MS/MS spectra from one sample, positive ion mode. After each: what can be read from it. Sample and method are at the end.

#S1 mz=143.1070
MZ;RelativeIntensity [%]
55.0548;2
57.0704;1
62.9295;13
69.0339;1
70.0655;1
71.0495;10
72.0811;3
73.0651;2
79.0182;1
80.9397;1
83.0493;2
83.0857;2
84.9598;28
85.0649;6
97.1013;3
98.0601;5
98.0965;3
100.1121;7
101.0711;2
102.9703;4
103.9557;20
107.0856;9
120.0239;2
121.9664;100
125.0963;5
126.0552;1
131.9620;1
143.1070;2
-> The ion is C8H15O2+. Some main peaks are unassigned, so the spectrum may be mixed. Retention 3.9 min.

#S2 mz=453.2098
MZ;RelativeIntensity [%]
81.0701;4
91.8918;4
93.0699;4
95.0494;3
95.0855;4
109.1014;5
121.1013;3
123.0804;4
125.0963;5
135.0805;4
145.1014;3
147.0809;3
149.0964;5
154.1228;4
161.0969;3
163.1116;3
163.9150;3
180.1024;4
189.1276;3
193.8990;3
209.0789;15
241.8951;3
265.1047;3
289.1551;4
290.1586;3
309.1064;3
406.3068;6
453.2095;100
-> Ion formula probably C21H34NaO9+. Retention 3.9 min.
Assigned peaks: 81.0701: C6H9+; 93.0699: C7H9+; 95.0494: C6H7O+; 95.0855: C7H11+; 109.1014: C8H13+; 121.1013: C9H13+; 123.0804: C8H11O+; 125.0963: C8H13O+; 135.0805: C9H11O+; 145.1014: C11H13+; 147.0809: C10H11O+; 149.0964: C10H13O+; 161.0969: C11H13O+; 163.1116: C11H15O+; 189.1276: C13H17O+; 209.0789: C9H14NaO4+; 265.1047: C12H18NaO5+; 453.2095: C21H34NaO9+ precursor

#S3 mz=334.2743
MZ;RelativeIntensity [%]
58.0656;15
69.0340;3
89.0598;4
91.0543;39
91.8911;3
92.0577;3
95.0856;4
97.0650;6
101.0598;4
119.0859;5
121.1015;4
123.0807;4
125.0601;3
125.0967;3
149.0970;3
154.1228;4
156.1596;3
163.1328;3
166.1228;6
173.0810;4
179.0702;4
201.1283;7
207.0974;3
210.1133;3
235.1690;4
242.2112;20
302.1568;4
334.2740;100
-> Ion C21H36NO2+, likely [M]+ of C21H36NO2; structure open. Retention 3.9 min.
Assigned peaks: 58.0656: C3H8N+; 69.0340: C4H5O+; 91.0543: C7H7+; 95.0856: C7H11+; 97.0650: C6H9O+; 101.0598: C5H9O2+; 119.0859: C9H11+; 121.1015: C9H13+; 123.0807: C8H11O+; 125.0601: C7H9O2+; 125.0967: C8H13O+; 149.0970: C10H13O+; 154.1228: C9H16NO+; 166.1228: C10H16NO+; 235.1690: C15H23O2+ (C6H13N lost); 242.2112: C14H28NO2+ (C7H8 lost); 334.2740: C21H36NO2+ precursor
Possible structures for C21H36NO2 [M]+ (probability): 0.24 C[N+](C)(CCCCCCCCCCCC(=O)O)Cc1ccccc1 (in silico); 0.76 other

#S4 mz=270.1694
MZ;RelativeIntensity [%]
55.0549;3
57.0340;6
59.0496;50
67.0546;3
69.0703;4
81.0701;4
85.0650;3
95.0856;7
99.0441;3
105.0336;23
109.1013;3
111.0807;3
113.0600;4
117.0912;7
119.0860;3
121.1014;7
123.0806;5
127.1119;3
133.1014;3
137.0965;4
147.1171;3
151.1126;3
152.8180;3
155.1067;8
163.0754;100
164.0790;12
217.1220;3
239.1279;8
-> Tentative formulas, best first: C14H24NO4+ (78% of fragment height). By mass alone: 155.1067 C9H15O2+, 121.1014 C9H13+, 117.0912 C6H13O2+, 95.0856 C7H11+, 59.0496 C3H7O+, 57.0340 C3H5O+. Retention 3.9 min.

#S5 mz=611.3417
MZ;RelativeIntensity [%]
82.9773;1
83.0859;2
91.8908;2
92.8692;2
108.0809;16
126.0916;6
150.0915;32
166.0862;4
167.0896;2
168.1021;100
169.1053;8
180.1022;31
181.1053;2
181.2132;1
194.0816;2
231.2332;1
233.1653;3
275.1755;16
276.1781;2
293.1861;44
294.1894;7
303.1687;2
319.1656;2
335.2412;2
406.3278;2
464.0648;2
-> Ion formula probably C33H47N4O7+. Class: Tetrapyrroles and derivatives. Retention 3.9 min.
Assigned peaks: 108.0809: C7H10N+; 126.0916: C7H12NO+; 150.0915: C9H12NO+; 166.0862: C9H12NO2+; 168.1021: C9H14NO2+; 180.1022: C10H14NO2+; 275.1755: C16H23N2O2+; 293.1861: C16H25N2O3+

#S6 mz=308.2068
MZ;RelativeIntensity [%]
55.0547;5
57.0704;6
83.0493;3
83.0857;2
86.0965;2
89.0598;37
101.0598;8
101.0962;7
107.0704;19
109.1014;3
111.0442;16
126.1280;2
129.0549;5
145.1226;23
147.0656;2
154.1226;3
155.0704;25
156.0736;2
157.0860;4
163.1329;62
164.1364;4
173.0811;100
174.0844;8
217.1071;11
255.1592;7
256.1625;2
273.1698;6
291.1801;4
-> The ion is C14H30NO6+. Retention 3.9 min.
Assigned peaks: 55.0547: C4H7+; 57.0704: C4H9+; 89.0598: C4H9O2+; 101.0598: C5H9O2+; 101.0962: C6H13O+; 107.0704: C4H11O3+; 111.0442: C6H7O2+; 129.0549: C6H9O3+; 145.1226: C8H17O2+; 155.0704: C8H11O3+; 163.1329: C8H19O3+; 255.1592: C14H23O4+ (2 H2O + NH3 lost); 273.1698: C14H25O5+ (H2O + NH3 lost); 291.1801: C14H27O6+ (NH3 lost)

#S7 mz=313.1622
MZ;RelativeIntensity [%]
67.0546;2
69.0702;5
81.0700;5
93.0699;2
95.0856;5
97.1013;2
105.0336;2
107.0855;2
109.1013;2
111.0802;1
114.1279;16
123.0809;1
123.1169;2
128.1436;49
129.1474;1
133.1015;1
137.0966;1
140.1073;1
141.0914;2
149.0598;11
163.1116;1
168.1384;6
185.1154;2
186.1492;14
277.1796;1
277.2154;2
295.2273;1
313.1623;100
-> The ion is C14H26NaO6+. Another ion of the same compound would help confirm this. Retention 3.9 min.

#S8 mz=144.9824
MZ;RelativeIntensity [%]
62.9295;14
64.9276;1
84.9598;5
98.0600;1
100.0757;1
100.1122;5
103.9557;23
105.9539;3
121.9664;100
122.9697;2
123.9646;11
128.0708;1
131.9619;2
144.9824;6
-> Reads as inorganic or metal-containing ion. Retention 3.9 min.

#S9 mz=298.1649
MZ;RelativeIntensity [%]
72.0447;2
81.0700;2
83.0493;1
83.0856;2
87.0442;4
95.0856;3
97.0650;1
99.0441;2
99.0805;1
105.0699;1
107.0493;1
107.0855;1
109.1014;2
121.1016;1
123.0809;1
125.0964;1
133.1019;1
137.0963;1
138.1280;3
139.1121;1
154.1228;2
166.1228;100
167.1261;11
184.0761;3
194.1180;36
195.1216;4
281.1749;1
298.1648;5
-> Ion C15H24NO5+, likely [M+H]+ of C15H23NO5; structure open. Retention 3.9 min.
Assigned peaks: 166.1228: C10H16NO+; 194.1180: C11H16NO2+; 298.1648: C15H24NO5+ precursor
Possible structures for C15H23NO5 [M+H]+ (probability): 0.04 C=CCOC(=O)N1CCC(C2CCOCC2C(=O)O)CC1; 0.04 CC(O)C1C(=O)N2C(C(=O)O)=C(C(O)C(C)(C)C)C(C)C12; 0.04 CCON=C(CC)C1=C(O)C(C(=O)OC)C(C)(C)CC1=O; 0.03 CCC(C)C(O)C1=C(C(=O)O)N2C(=O)C(C(C)O)C2C1C; 0.85 other

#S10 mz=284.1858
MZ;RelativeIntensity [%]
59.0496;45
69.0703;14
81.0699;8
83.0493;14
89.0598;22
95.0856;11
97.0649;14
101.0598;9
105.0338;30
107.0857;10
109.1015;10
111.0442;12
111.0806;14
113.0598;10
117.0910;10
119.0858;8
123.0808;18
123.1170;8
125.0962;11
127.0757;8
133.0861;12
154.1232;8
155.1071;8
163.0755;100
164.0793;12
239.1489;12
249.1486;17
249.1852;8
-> Ion formula probably C15H26NO4+. Retention 3.9 min.
Assigned peaks: 59.0496: C3H7O+; 69.0703: C5H9+; 81.0699: C6H9+; 83.0493: C5H7O+; 95.0856: C7H11+; 97.0649: C6H9O+; 101.0598: C5H9O2+; 105.0338: C7H5O+; 107.0857: C8H11+; 109.1015: C8H13+; 111.0442: C6H7O2+; 111.0806: C7H11O+; 113.0598: C6H9O2+; 117.0910: C6H13O2+; 119.0858: C9H11+; 123.0808: C8H11O+; 123.1170: C9H15+; 125.0962: C8H13O+; 127.0757: C7H11O2+; 154.1232: C9H16NO+; 155.1071: C9H15O2+; 249.1486: C15H21O3+ (H2O + NH3 lost)

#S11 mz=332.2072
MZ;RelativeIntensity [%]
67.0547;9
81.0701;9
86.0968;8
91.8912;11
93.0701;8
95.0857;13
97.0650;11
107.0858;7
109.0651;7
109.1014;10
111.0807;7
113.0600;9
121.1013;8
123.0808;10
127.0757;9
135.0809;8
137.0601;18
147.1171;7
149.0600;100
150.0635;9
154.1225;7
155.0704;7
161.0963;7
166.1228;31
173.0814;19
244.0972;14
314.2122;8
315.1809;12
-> Ion formula probably C16H30NO6+. This scan alone may not settle the call. Retention 4.0 min.
Assigned peaks: 67.0547: C5H7+; 81.0701: C6H9+; 86.0968: C5H12N+; 93.0701: C7H9+; 95.0857: C7H11+; 97.0650: C6H9O+; 107.0858: C8H11+; 109.0651: C7H9O+; 109.1014: C8H13+; 111.0807: C7H11O+; 113.0600: C6H9O2+; 121.1013: C9H13+; 123.0808: C8H11O+; 127.0757: C7H11O2+; 135.0809: C9H11O+; 137.0601: C8H9O2+; 147.1171: C11H15+; 149.0600: C9H9O2+; 154.1225: C9H16NO+; 155.0704: C8H11O3+; 161.0963: C11H13O+; 166.1228: C10H16NO+; 173.0814: C8H13O4+; 315.1809: C16H27O6+ (NH3 lost)

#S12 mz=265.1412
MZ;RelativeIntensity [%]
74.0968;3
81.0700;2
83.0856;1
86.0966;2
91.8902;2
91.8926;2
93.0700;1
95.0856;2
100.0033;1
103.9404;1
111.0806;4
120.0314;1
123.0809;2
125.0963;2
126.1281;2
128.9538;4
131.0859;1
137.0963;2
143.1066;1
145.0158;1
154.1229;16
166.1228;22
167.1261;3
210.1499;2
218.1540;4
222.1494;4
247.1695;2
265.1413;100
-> The ion is C13H22NaO4+. Another ion of the same compound would help confirm this. Retention 4.0 min.

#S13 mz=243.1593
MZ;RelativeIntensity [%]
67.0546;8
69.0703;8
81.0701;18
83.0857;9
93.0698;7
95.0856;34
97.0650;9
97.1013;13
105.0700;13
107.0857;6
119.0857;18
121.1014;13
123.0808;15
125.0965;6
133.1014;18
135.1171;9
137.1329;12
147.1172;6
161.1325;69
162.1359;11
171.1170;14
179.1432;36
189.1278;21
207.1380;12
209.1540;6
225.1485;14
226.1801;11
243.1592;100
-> Ion C13H23O4+, likely [M+H]+ of C13H22O4; structure open. Class: Fatty Acyls. Retention 4.0 min.
Assigned peaks: 67.0546: C5H7+; 69.0703: C5H9+; 81.0701: C6H9+; 83.0857: C6H11+; 93.0698: C7H9+; 95.0856: C7H11+; 97.0650: C6H9O+; 97.1013: C7H13+; 105.0700: C8H9+; 107.0857: C8H11+; 119.0857: C9H11+; 121.1014: C9H13+; 123.0808: C8H11O+; 125.0965: C8H13O+; 133.1014: C10H13+; 135.1171: C10H15+; 137.1329: C10H17+; 147.1172: C11H15+ (C2H8O4 lost); 161.1325: C12H17+ (CH6O4 lost); 171.1170: C13H15+ (H8O4 lost); 179.1432: C12H19O+ (CH2O2 + H2O lost); 189.1278: C13H17O+ (3 H2O lost); 207.1380: C13H19O2+ (2 H2O lost); 225.1485: C13H21O3+ (H2O lost); 243.1592: C13H23O4+ precursor

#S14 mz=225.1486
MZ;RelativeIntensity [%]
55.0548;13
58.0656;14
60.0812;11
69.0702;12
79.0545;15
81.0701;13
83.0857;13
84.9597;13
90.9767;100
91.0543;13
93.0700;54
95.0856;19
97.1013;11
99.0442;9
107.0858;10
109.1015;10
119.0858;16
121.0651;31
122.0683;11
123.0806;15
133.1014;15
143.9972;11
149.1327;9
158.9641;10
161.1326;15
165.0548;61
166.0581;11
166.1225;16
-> Ion C13H21O3+, likely [M+H]+ of C13H20O3; structure open. Retention 4.0 min.
Assigned peaks: 55.0548: C4H7+; 69.0702: C5H9+; 79.0545: C6H7+; 81.0701: C6H9+; 83.0857: C6H11+; 91.0543: C7H7+; 93.0700: C7H9+; 95.0856: C7H11+; 97.1013: C7H13+; 99.0442: C5H7O2+; 107.0858: C8H11+; 109.1015: C8H13+; 119.0858: C9H11+; 121.0651: C8H9O+; 123.0806: C8H11O+; 133.1014: C10H13+ (C3H8O3 lost); 149.1327: C11H17+ (C2H4O3 lost); 161.1326: C12H17+ (CH2O2 + H2O lost)

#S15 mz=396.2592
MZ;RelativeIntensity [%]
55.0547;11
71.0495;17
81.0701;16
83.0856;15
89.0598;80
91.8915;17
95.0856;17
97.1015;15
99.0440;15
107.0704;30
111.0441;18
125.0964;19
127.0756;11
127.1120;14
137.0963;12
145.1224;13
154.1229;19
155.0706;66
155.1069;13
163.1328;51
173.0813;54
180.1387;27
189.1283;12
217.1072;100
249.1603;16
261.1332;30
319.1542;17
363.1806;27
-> The ion is C18H38NO8+. This scan alone may not settle the call. Retention 4.0 min.
Assigned peaks: 55.0547: C4H7+; 71.0495: C4H7O+; 81.0701: C6H9+; 83.0856: C6H11+; 89.0598: C4H9O2+; 95.0856: C7H11+; 97.1015: C7H13+; 99.0440: C5H7O2+; 107.0704: C4H11O3+; 111.0441: C6H7O2+; 125.0964: C8H13O+; 127.0756: C7H11O2+; 127.1120: C8H15O+; 137.0963: C9H13O+; 145.1224: C8H17O2+; 154.1229: C9H16NO+; 155.0706: C8H11O3+; 155.1069: C9H15O2+; 163.1328: C8H19O3+; 173.0813: C8H13O4+; 180.1387: C11H18NO+; 189.1283: C13H17O+; 217.1072: C10H17O5+

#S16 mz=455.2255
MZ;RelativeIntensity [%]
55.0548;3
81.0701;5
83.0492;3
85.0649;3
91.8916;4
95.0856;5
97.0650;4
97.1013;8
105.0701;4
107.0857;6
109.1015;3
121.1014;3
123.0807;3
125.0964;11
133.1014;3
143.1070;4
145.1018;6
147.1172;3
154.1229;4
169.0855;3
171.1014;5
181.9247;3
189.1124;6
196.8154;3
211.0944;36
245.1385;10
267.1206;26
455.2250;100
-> Ion formula probably C21H36NaO9+. Retention 4.0 min.
Assigned peaks: 55.0548: C4H7+; 81.0701: C6H9+; 83.0492: C5H7O+; 85.0649: C5H9O+; 95.0856: C7H11+; 97.0650: C6H9O+; 97.1013: C7H13+; 105.0701: C8H9+; 107.0857: C8H11+; 109.1015: C8H13+; 121.1014: C9H13+; 123.0807: C8H11O+; 125.0964: C8H13O+; 133.1014: C10H13+; 143.1070: C8H15O2+; 145.1018: C11H13+; 147.1172: C11H15+; 169.0855: C9H13O3+; 171.1014: C9H15O3+; 189.1124: C9H17O4+; 211.0944: C9H16NaO4+; 245.1385: C12H21O5+; 267.1206: C12H20NaO5+; 455.2250: C21H36NaO9+ precursor

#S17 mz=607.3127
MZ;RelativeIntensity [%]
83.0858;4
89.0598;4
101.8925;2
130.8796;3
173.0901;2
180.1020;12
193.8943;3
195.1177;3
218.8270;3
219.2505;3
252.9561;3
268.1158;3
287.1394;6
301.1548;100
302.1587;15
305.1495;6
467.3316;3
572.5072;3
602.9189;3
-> Ion formula probably C33H43N4O7+. Class: Tetrapyrroles and derivatives. Retention 4.0 min.
Assigned peaks: 180.1020: C10H14NO2+; 287.1394: C16H19N2O3+; 301.1548: C17H21N2O3+; 305.1495: C16H21N2O4+

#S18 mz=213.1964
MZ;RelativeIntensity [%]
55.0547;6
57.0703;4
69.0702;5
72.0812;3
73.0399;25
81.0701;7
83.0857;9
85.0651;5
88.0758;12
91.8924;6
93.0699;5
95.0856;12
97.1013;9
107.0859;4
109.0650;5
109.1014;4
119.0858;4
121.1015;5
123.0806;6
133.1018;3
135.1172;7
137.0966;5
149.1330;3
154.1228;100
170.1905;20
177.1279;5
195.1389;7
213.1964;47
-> Ion formula probably C12H25N2O+. Retention 4.0 min.
Assigned peaks: 55.0547: C4H7+; 69.0702: C5H9+; 73.0399: C2H5N2O+; 81.0701: C6H9+; 83.0857: C6H11+; 85.0651: C5H9O+; 88.0758: C4H10NO+; 93.0699: C7H9+; 95.0856: C7H11+; 97.1013: C7H13+; 107.0859: C8H11+; 109.0650: C7H9O+; 109.1014: C8H13+; 121.1015: C9H13+ (C3H12N2O lost); 135.1172: C10H15+ (C2H10N2O lost); 154.1228: C9H16NO+ (C3H9N lost); 170.1905: C11H24N+ (HNCO lost); 213.1964: C12H25N2O+ precursor

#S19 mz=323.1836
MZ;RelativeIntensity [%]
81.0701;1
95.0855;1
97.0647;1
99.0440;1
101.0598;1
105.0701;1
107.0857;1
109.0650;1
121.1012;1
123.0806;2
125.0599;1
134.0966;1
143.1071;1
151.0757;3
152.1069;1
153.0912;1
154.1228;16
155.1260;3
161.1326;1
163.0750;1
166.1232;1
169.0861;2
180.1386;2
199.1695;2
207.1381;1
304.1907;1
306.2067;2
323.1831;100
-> The ion is C16H28NaO5+. Another ion of the same compound would help confirm this. Retention 4.0 min.

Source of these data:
Species: Homo sapiens
Acquired on: Q Exactive
Study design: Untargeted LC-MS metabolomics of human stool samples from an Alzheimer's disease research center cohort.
Material: stool
Study: U19 Stanford ADRC Samples
Tags: metabolomics, stool samples
